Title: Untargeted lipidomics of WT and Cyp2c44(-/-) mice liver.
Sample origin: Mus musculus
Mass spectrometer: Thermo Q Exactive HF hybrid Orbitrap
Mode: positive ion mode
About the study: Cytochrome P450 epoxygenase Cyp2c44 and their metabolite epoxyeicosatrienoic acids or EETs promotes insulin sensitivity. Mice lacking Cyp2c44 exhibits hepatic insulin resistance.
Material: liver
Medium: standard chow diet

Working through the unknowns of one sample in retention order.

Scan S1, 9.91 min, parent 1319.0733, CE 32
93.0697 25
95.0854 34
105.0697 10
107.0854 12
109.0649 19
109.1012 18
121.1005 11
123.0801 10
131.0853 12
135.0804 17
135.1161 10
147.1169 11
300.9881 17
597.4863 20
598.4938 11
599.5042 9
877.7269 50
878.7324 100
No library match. No confident formula. Low-mass fragments fit 147.1169 C11H15+, 135.1161 C10H15+, 131.0853 C10H11+, 109.1012 C8H13+, 109.0649 C7H9O+, 107.0854 C8H11+, 105.0697 C8H9+, 95.0854 C7H11+, 93.0697 C7H9+.

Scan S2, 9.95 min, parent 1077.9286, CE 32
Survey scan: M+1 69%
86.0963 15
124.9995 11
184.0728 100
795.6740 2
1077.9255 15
Best ion formula, uncertain: C65H126N2O7P+. Estimated probability 0.64.
Peak formulas, by exact mass: 1077.9255 C65H126N2O7P+ precursor | 184.0728 C5H15NO4P+ | 124.9995 C2H6O4P+ | 86.0963 C5H12N+

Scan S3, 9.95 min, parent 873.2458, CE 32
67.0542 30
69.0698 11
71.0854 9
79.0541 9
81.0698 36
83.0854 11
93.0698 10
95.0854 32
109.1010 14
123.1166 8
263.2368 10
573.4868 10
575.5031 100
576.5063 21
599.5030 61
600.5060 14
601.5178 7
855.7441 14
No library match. No confident formula. Low-mass fragments fit 109.1010 C8H13+, 95.0854 C7H11+, 93.0698 C7H9+, 83.0854 C6H11+, 81.0698 C6H9+, 79.0541 C6H7+, 71.0854 C5H11+, 69.0698 C5H9+, 67.0542 C5H7+. The spectrum may be mixed.

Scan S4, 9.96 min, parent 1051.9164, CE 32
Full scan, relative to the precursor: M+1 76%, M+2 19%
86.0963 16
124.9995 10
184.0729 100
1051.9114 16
Likely formula C63H120NO7P ([M+NH4]+, ion C63H124N2O7P+). Estimated probability 0.72.
Ranked candidates for C63H123N2O7P [M+H]+: CCCCCCCCC=CCCCCCCCCCCCCCC(=O)OC(C=CCCCCCCCCCCCCC)C(COP(=O)([O-])OCC[N+](C)(C)C)NC(=O)CCCCCCCCCCCCCCC 0.06 | CCCCCCCCC=CCCCCCCCCCCCC(=O)OC(C=CCCCCCCCCCCCCC)C(COP(=O)([O-])OCC[N+](C)(C)C)NC(=O)CCCCCCCCCCCCCCCCC 0.04 | something else 0.90
Peak formulas, by exact mass: 1051.9114 C63H124N2O7P+ precursor | 184.0729 C5H15NO4P+ | 124.9995 C2H6O4P+ | 86.0963 C5H12N+

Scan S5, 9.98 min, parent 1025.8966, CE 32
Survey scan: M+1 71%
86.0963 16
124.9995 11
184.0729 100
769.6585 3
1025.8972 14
[M+H]+ of C61H121N2O7P; a weak lead is CCCCCCCCCCCCC=CC(OC(=O)CCCCCCCCCCCCCCCCCCCCC)C(COP(=O)(O)OCC[N+](C)(C)C)NC(=O)CCCCCCCCCCCCCCCC or something close to it. Estimated probability 0.51.
Peak formulas, by exact mass: 1025.8972 C61H122N2O7P+ precursor | 184.0729 C5H15NO4P+ | 124.9995 C2H6O4P+ | 86.0963 C5H12N+

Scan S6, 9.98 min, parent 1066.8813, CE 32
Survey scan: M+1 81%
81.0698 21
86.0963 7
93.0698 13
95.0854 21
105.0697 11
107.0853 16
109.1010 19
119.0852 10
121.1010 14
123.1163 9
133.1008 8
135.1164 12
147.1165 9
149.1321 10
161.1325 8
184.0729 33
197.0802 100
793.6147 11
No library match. No confident formula. Low-mass fragments fit 161.1325 C12H17+, 149.1321 C11H17+, 147.1165 C11H15+, 135.1164 C10H15+, 133.1008 C10H13+, 119.0852 C9H11+, 109.1010 C8H13+, 107.0853 C8H11+, 105.0697 C8H9+, 95.0854 C7H11+, 93.0698 C7H9+, 86.0963 C5H12N+, 81.0698 C6H9+.

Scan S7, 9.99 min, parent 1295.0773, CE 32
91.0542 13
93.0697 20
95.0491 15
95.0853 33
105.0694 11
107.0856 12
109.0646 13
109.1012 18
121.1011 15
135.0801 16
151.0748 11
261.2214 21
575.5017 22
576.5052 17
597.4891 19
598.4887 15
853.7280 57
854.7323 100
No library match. No confident formula. Low-mass fragments fit 109.1012 C8H13+, 107.0856 C8H11+, 105.0694 C8H9+, 95.0853 C7H11+, 93.0697 C7H9+, 91.0542 C7H7+.

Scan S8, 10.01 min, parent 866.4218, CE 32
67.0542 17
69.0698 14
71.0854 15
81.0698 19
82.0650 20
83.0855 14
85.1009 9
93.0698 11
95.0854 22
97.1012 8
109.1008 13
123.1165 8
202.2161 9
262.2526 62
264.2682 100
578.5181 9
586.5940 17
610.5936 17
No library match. No confident formula. Low-mass fragments fit 109.1008 C8H13+, 97.1012 C7H13+, 95.0854 C7H11+, 93.0698 C7H9+, 85.1009 C6H13+, 83.0855 C6H11+, 82.0650 C5H8N+, 81.0698 C6H9+, 71.0854 C5H11+, 69.0698 C5H9+, 67.0542 C5H7+.

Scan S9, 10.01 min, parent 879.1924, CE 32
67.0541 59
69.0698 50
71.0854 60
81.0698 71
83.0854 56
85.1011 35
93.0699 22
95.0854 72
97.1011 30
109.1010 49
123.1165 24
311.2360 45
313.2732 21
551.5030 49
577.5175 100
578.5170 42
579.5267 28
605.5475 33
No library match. No confident formula. Low-mass fragments fit 109.1010 C8H13+, 97.1011 C7H13+, 95.0854 C7H11+, 93.0699 C7H9+, 85.1011 C6H13+, 83.0854 C6H11+, 81.0698 C6H9+, 71.0854 C5H11+, 69.0698 C5H9+, 67.0541 C5H7+.

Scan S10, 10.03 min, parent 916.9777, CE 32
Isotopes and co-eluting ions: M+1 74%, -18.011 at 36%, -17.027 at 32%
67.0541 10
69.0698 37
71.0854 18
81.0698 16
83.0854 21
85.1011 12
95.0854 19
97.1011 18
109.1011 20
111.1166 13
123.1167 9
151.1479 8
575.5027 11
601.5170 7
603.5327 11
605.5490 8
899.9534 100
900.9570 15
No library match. No confident formula. Precursor loses NH3 to 899.9534. Low-mass fragments fit 151.1479 C11H19+, 111.1166 C8H15+, 109.1011 C8H13+, 97.1011 C7H13+, 95.0854 C7H11+, 85.1011 C6H13+, 83.0854 C6H11+, 81.0698 C6H9+, 71.0854 C5H11+, 69.0698 C5H9+, 67.0541 C5H7+.

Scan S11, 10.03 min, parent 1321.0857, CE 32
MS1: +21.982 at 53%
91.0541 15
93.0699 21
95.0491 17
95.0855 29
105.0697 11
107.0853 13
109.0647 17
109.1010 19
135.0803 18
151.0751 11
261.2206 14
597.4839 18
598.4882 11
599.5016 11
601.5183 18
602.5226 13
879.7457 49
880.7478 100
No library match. No confident formula. Low-mass fragments fit 109.1010 C8H13+, 107.0853 C8H11+, 105.0697 C8H9+, 95.0855 C7H11+, 93.0699 C7H9+, 91.0541 C7H7+.

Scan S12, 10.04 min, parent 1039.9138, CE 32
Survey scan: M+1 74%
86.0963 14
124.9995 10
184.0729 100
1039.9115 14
Best ion formula, uncertain: C62H124N2O7P+. Estimated probability 0.61.
Peak formulas, by exact mass: 1039.9115 C62H124N2O7P+ precursor | 184.0729 C5H15NO4P+ | 124.9995 C2H6O4P+ | 86.0963 C5H12N+

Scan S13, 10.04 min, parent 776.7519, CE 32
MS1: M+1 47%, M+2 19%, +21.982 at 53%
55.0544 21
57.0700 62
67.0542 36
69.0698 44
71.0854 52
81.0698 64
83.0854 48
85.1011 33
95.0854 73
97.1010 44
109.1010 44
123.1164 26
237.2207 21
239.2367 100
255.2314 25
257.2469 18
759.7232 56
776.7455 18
Best ion formula, uncertain: C50H98NO4+. Estimated probability 0.71.
Peak formulas, by exact mass: 776.7455 C50H98NO4+ precursor | 759.7232 C50H95O4+ (loss of NH3) | 257.2469 C16H33O2+ | 255.2314 C16H31O2+ | 239.2367 C16H31O+ | 237.2207 C16H29O+ | 109.1010 C8H13+ | 97.1010 C7H13+ | 95.0854 C7H11+ | 85.1011 C6H13+ | 83.0854 C6H11+ | 81.0698 C6H9+ | 71.0854 C5H11+ | 69.0698 C5H9+ | 67.0542 C5H7+ | 57.0700 C4H9+ | 55.0544 C4H7+

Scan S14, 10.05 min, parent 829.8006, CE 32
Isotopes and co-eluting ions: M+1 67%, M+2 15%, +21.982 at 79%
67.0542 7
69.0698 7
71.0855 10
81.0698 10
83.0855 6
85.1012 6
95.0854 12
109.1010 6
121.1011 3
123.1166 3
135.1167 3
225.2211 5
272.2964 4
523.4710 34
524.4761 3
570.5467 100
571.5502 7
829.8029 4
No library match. No confident formula. Low-mass fragments fit 109.1010 C8H13+, 95.0854 C7H11+, 85.1012 C6H13+, 83.0855 C6H11+, 81.0698 C6H9+, 71.0855 C5H11+, 69.0698 C5H9+, 67.0542 C5H7+.

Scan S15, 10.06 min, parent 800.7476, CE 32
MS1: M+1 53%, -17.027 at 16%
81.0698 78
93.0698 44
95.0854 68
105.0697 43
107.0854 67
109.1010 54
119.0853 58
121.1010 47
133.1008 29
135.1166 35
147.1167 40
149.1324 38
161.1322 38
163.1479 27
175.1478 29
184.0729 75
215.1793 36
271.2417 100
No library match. No confident formula. Low-mass fragments fit 163.1479 C12H19+, 161.1322 C12H17+, 149.1324 C11H17+, 147.1167 C11H15+, 135.1166 C10H15+, 133.1008 C10H13+, 119.0853 C9H11+, 109.1010 C8H13+, 107.0854 C8H11+, 105.0697 C8H9+, 95.0854 C7H11+, 93.0698 C7H9+, 81.0698 C6H9+.

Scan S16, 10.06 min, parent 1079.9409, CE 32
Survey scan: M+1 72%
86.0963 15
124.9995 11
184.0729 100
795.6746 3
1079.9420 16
Best ion formula, uncertain: C65H128N2O7P+. Estimated probability 0.71.
Peak formulas, by exact mass: 1079.9420 C65H128N2O7P+ precursor | 184.0729 C5H15NO4P+ | 124.9995 C2H6O4P+ | 86.0963 C5H12N+

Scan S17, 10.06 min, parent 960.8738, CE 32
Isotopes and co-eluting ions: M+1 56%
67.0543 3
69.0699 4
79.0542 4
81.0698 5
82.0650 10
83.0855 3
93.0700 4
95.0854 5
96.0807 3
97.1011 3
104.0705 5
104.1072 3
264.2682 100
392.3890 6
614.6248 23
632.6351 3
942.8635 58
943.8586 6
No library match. No confident formula. Precursor loses H2O to 942.8635. Low-mass fragments fit 95.0854 C7H11+, 82.0650 C5H8N+.

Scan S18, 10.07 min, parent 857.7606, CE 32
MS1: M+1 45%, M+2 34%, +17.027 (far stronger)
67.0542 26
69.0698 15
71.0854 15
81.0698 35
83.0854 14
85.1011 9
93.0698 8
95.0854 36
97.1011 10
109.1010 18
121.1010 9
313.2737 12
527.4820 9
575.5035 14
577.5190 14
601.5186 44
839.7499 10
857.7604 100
Likely formula C55H100O6 ([M+H]+, ion C55H101O6+). Estimated probability 0.84.
Peak formulas, by exact mass: 857.7604 C55H101O6+ precursor | 839.7499 C55H99O5+ (loss of H2O) | 601.5186 C39H69O4+ | 577.5190 C37H69O4+ | 575.5035 C37H67O4+ | 527.4820 C36H63O2+ | 313.2737 C19H37O3+ | 109.1010 C8H13+ | 97.1011 C7H13+ | 95.0854 C7H11+ | 93.0698 C7H9+ | 85.1011 C6H13+ | 83.0854 C6H11+ | 81.0698 C6H9+ | 71.0854 C5H11+ | 69.0698 C5H9+ | 67.0542 C5H7+

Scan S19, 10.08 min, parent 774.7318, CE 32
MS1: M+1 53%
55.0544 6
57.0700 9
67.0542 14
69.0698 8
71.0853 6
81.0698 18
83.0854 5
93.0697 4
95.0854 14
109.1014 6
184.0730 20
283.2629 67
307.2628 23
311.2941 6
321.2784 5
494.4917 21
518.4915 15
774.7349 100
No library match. No confident formula. Low-mass fragments fit 109.1014 C8H13+, 95.0854 C7H11+, 93.0697 C7H9+, 83.0854 C6H11+, 81.0698 C6H9+, 71.0853 C5H11+, 69.0698 C5H9+, 67.0542 C5H7+, 57.0700 C4H9+, 55.0544 C4H7+.

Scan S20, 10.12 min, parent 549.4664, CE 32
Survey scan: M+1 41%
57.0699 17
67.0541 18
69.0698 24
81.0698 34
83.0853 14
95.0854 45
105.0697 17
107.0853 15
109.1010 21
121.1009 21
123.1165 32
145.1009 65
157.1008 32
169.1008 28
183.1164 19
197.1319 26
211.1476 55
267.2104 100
Best ion formula, uncertain: C38H61O2+. Estimated probability 0.86.
Peak formulas, by exact mass: 267.2104 C20H27+ | 211.1476 C16H19+ | 197.1319 C15H17+ | 183.1164 C14H15+ | 169.1008 C13H13+ | 157.1008 C12H13+ | 145.1009 C11H13+ | 109.1010 C8H13+ | 107.0853 C8H11+ | 105.0697 C8H9+ | 95.0854 C7H11+ | 83.0853 C6H11+ | 81.0698 C6H9+ | 69.0698 C5H9+ | 67.0541 C5H7+ | 57.0699 C4H9+

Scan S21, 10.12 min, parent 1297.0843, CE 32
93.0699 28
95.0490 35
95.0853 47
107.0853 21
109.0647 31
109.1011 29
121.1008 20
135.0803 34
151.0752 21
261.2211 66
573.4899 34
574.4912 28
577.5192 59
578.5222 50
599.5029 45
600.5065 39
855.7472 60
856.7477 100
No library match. No confident formula. Low-mass fragments fit 109.1011 C8H13+, 107.0853 C8H11+, 95.0853 C7H11+, 93.0699 C7H9+.

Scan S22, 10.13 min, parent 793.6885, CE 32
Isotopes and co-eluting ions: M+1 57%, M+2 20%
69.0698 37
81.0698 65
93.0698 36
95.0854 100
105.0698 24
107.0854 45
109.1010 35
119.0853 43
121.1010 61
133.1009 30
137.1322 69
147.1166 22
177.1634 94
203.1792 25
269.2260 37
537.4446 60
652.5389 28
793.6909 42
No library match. No confident formula. Low-mass fragments fit 147.1166 C11H15+, 137.1322 C10H17+, 133.1009 C10H13+, 119.0853 C9H11+, 109.1010 C8H13+, 107.0854 C8H11+, 105.0698 C8H9+, 95.0854 C7H11+, 93.0698 C7H9+, 81.0698 C6H9+, 69.0698 C5H9+.

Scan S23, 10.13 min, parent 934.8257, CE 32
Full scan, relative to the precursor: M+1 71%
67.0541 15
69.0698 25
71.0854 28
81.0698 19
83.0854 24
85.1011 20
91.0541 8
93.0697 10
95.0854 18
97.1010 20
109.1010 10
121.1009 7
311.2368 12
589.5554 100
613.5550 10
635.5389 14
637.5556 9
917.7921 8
Best ion formula, uncertain: C61H108NO5+.
Peak formulas, by exact mass: 917.7921 C61H105O5+ (loss of NH3) | 637.5556 C43H73O3+ | 635.5389 C43H71O3+ | 613.5550 C41H73O3+ | 589.5554 C39H73O3+ | 311.2368 C22H31O+ | 109.1010 C8H13+ | 97.1010 C7H13+ | 95.0854 C7H11+ | 93.0697 C7H9+ | 91.0541 C7H7+ | 85.1011 C6H13+ | 83.0854 C6H11+ | 81.0698 C6H9+ | 71.0854 C5H11+ | 69.0698 C5H9+ | 67.0541 C5H7+

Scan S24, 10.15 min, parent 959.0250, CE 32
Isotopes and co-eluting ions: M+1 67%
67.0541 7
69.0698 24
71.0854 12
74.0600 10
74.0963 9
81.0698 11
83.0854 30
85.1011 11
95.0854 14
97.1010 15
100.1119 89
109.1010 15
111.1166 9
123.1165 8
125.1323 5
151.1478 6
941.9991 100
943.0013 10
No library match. No confident formula. Precursor loses NH3 to 941.9991. Low-mass fragments fit 151.1478 C11H19+, 111.1166 C8H15+, 109.1010 C8H13+, 100.1119 C6H14N+, 97.1010 C7H13+, 95.0854 C7H11+, 85.1011 C6H13+, 83.0854 C6H11+, 81.0698 C6H9+, 74.0963 C4H12N+, 74.0600 C3H8NO+, 71.0854 C5H11+, 69.0698 C5H9+, 67.0541 C5H7+.

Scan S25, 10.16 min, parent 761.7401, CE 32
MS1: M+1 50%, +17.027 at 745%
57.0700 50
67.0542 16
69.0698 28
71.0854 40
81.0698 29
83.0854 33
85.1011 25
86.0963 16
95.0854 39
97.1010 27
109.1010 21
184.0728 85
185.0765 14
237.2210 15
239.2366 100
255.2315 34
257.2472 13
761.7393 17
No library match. No confident formula. Low-mass fragments fit 109.1010 C8H13+, 97.1010 C7H13+, 95.0854 C7H11+, 86.0963 C5H12N+, 85.1011 C6H13+, 83.0854 C6H11+, 81.0698 C6H9+, 71.0854 C5H11+, 69.0698 C5H9+, 67.0542 C5H7+, 57.0700 C4H9+.
